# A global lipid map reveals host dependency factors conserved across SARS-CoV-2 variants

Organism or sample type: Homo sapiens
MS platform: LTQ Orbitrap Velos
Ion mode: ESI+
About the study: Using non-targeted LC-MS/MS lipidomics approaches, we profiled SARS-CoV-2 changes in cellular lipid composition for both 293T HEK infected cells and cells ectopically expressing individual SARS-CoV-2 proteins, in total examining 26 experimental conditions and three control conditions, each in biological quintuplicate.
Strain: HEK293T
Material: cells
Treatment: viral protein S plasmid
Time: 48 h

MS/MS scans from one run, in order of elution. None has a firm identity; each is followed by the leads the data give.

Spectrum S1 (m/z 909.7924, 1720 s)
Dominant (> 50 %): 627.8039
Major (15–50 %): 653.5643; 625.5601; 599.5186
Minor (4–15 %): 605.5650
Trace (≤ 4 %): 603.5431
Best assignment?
Composition C57H106NaO6+; not identified further. This scan alone may not settle the call.

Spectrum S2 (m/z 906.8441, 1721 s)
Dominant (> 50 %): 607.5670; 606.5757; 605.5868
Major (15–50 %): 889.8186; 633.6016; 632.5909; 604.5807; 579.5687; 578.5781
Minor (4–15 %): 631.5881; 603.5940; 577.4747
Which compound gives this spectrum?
Ion formula probably C57H110NO6+. The selected precursor is its M+2 isotope peak.

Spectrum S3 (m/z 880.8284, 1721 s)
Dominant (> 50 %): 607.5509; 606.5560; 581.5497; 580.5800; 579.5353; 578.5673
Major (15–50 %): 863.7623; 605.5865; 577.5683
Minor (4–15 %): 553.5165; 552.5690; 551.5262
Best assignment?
Composition C55H108NO6+; not identified further. The selected precursor is its M+2 isotope peak.

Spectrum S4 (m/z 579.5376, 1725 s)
Dominant (> 50 %): 579.5378 [C37H71O4+ precursor]; 95.0861 [C7H11+]
Major (15–50 %): 239.2385 [C16H31O+]; 123.1176 [C9H15+]; 109.1018 [C8H13+]; 97.1017 [C7H13+]
Minor (4–15 %): 267.2699 [C18H35O+]; 151.1491 [C11H19+]; 137.1333 [C10H17+]; 111.1175 [C8H15+]
Trace (≤ 4 %): 249.2591 [C18H33+]; 240.2419; 221.2276 [C16H29+]; 165.1647 [C12H21+]; 125.1332 [C9H17+]; 110.1051; 99.1174; 96.0894
What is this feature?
Ion formula probably C37H71O4+.

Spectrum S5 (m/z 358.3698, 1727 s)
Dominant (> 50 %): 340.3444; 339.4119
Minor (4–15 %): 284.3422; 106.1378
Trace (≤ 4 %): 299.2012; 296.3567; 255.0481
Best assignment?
Ion formula probably C22H48NO2+.

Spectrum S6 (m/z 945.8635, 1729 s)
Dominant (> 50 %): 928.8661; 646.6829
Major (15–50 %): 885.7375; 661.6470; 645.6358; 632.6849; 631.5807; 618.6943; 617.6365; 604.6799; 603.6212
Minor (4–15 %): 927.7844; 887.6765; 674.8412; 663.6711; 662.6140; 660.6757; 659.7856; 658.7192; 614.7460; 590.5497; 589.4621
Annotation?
Ion formula probably C59H113N2O6+. This ion alone may not settle the call.

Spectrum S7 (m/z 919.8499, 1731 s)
Dominant (> 50 %): 902.7423; 620.5803; 619.5914; 618.5590; 606.5851 [C39H76NO3+]
Major (15–50 %): 646.6319; 645.6628; 632.5559; 617.5708; 605.5552 [C39H73O4+]; 604.5490; 592.5331 [C37H70NO4+]; 591.5269 [C37H69NO4+•]; 578.5294; 577.4903
Minor (4–15 %): 635.6168; 634.6510; 633.6022; 631.5797 [C40H75N2O3+]; 603.6550; 588.6721; 563.5903 [C37H75N2O+]
What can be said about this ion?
Ion formula probably C57H111N2O6+. This ion alone may not settle the call. Estimated probability 0.68.

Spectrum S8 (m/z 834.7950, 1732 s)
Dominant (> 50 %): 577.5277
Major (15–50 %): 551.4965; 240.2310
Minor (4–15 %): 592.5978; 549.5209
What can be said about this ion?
Ion formula probably C53H104NO5+. This scan alone may not settle the call. Much of the strong signal is not assigned to this ion.
